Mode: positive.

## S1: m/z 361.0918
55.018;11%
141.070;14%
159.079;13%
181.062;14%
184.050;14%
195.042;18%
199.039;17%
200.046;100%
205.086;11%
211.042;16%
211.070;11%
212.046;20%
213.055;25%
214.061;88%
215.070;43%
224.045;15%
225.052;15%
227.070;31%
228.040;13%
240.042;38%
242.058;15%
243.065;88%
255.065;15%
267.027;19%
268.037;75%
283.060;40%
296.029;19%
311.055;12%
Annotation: Neutral losses: C6H10O5 to 199.039. Fragments: 283.060 C16H11O5+, 243.065 C14H11O4+, 227.070 C14H11O3+, 215.070 C13H11O3+. Ion C18H17O8+, likely [M+H]+ of C18H16O8; structure open. tR 7.5 min.

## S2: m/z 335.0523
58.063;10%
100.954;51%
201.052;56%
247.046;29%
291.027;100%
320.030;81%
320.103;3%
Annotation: Ion C17H12NaO6+, likely [M+Na]+ of C17H12O6; structure open. tR 7.6 min.

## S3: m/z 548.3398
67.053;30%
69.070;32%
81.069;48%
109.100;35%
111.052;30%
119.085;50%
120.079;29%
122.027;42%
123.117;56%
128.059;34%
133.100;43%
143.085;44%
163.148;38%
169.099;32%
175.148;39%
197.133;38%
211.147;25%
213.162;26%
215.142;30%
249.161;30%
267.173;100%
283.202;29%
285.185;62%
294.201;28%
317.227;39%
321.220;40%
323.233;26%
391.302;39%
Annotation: Ion C31H50NO5S+, likely [M+H]+ of C31H49NO5S; structure open. Likely class: Steroids and steroid derivatives. This scan alone may not settle the call. tR 7.8 min.

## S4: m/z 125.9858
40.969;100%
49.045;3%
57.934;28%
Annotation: Reads as inorganic or metal-containing ion. tR 7.5 min.

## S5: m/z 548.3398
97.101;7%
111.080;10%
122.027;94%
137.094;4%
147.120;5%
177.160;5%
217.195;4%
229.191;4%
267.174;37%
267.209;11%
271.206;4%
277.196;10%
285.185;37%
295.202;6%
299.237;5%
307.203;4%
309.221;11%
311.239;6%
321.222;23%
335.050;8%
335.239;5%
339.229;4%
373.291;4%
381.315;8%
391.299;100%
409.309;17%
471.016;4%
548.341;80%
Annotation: Peaks explained: 391.299 C28H39O+, 285.185 C19H25O2+, 267.174 C19H23O+, 122.027 C3H8NO2S+. Ion C31H50NO5S+, likely [M+H]+ of C31H49NO5S; structure open. Likely class: Steroids and steroid derivatives. tR 7.8 min.

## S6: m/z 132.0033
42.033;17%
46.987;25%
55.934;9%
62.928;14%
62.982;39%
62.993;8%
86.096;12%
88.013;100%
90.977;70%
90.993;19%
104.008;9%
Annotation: Reads as inorganic or metal-containing ion. This scan alone may not settle the call. tR 7.8 min.

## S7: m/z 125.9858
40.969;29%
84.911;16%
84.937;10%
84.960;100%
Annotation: Reads as inorganic or metal-containing ion. This scan alone may not settle the call. tR 7.5 min.

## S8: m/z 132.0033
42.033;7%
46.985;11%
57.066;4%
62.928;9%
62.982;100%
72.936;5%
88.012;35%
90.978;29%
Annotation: Reads as inorganic or metal-containing ion. tR 7.5 min.

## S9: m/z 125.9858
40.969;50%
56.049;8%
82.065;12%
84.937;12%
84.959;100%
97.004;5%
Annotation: Reads as inorganic or metal-containing ion. tR 7.7 min.

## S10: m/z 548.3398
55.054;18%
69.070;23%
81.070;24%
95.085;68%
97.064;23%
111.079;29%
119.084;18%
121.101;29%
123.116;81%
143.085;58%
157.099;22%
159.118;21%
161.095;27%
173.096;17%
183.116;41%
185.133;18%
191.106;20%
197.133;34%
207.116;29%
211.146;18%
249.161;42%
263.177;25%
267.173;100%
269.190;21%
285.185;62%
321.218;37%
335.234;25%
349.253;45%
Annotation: Composition C31H50NO5S+; not identified further. Likely class: Steroids and steroid derivatives. This scan alone may not settle the call. tR 7.8 min.

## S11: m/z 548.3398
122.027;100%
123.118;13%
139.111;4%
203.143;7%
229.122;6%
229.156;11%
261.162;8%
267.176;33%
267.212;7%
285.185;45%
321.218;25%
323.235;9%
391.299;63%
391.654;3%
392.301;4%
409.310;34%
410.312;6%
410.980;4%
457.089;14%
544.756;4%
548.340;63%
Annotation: Fragment formulas: 391.299 C28H39O+, 285.185 C19H25O2+, 122.027 C3H8NO2S+. Ion C31H50NO5S+, likely [M+H]+ of C31H49NO5S; structure open. Likely class: Steroids and steroid derivatives. tR 7.8 min.

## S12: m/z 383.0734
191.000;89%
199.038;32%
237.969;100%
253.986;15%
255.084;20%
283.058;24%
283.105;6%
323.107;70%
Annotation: Best ion formula, uncertain: C18H16NaO8+. This scan alone may not settle the call. Much of the strong signal is not assigned to this ion. tR 7.5 min.

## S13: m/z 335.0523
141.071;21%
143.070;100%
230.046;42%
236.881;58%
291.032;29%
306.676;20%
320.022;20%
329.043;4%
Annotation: Best ion formula, uncertain: C17H12NaO6+. Much of the strong signal is not assigned to this ion. tR 7.7 min.

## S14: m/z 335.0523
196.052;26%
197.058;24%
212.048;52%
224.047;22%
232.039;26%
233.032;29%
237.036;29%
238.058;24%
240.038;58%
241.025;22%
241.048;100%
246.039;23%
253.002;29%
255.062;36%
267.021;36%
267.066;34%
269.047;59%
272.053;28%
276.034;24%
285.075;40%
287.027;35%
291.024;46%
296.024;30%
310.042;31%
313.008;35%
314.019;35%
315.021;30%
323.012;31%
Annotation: Main product ions: 241.048 C14H9O4+, 197.058 C13H9O2+. Best ion formula, uncertain: C17H12NaO6+. tR 7.6 min.

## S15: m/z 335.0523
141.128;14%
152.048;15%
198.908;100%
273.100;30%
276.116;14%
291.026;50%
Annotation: Ion C17H12NaO6+, likely [M+Na]+ of C17H12O6; structure open. Much of the strong signal is not assigned to this ion. tR 7.8 min.

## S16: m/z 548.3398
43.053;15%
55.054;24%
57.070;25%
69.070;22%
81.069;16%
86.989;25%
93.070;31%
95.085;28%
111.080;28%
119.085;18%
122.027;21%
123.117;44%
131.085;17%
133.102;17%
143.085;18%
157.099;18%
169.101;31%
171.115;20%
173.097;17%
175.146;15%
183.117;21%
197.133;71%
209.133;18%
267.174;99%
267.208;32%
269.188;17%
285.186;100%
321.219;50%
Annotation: Ion C31H50NO5S+, likely [M+H]+ of C31H49NO5S; structure open. Likely class: Steroids and steroid derivatives. This scan alone may not settle the call. tR 7.8 min.

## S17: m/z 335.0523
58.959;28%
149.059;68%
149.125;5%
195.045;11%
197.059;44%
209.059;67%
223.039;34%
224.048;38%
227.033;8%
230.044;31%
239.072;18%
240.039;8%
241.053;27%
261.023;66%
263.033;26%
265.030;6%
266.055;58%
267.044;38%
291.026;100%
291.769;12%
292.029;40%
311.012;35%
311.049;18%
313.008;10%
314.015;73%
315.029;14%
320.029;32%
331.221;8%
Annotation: Main product ions: 291.026 C15H8NaO5+, 209.059 C14H9O2+, 149.059 C9H9O2+. [M+Na]+ of C17H12O6; best candidate, uncertain: Aflatoxin b1, COc1cc2c(c3oc(=O)c4c(c13)CCC4=O)C1C=COC1O2. tR 7.7 min.

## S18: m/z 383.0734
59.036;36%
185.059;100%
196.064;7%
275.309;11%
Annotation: Best ion formula, uncertain: C18H16NaO8+. This scan alone may not settle the call. tR 7.5 min.

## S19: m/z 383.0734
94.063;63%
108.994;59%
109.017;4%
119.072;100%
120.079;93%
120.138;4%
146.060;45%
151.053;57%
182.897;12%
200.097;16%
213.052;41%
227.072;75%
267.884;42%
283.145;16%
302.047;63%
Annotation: Best ion formula, uncertain: C18H16NaO8+. This scan alone may not settle the call. Much of the strong signal is not assigned to this ion. tR 7.5 min.

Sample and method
Organism or sample type: Aspergillus section Flavi
Instrument: Agilent Quadrupole Time-of-Flight LC/MS
Study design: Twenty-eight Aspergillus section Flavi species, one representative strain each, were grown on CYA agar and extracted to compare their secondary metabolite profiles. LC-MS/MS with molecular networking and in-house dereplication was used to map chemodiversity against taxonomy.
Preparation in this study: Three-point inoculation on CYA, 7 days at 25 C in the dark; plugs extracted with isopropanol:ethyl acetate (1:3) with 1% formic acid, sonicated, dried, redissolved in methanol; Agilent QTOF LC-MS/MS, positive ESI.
Material: agar culture plugs
Time: 7 days
Extract: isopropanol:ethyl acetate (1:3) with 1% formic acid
Medium: Czapek yeast agar (CYA)
Data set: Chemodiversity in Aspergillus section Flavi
